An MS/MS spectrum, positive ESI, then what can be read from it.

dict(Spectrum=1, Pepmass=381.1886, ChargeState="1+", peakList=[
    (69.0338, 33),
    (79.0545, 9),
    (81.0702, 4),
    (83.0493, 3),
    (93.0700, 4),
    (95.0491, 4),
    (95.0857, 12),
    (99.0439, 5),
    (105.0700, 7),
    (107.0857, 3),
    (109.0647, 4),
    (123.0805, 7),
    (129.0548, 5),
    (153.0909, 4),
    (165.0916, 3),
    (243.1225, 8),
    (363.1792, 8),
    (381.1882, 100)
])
Ion formula probably C18H30NaO7+. This scan alone may not settle the call. (p = 0.69). tR 2.2 min.
Peak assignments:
  381.1882 C18H30NaO7+ precursor
  363.1792 C18H28NaO6+ (H2O lost)
  243.1225 C12H19O5+ (C6H11NaO2 lost)
  165.0916 C10H13O2+
  153.0909 C9H13O2+
  129.0548 C6H9O3+
  109.0647 C7H9O+
  107.0857 C8H11+
  105.0700 C8H9+
  99.0439 C5H7O2+
  95.0857 C7H11+
  95.0491 C6H7O+
  93.0700 C7H9+
  83.0493 C5H7O+
  81.0702 C6H9+
  79.0545 C6H7+
  69.0338 C4H5O+

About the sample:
Organism: Homo sapiens
Mass spectrometer: Q Exactive
Study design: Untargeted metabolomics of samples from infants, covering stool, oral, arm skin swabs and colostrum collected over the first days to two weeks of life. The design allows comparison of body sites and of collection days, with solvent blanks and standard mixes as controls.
Material: arm skin swab
Extract: ethanol-water (9:1)
Time: day 1
Method: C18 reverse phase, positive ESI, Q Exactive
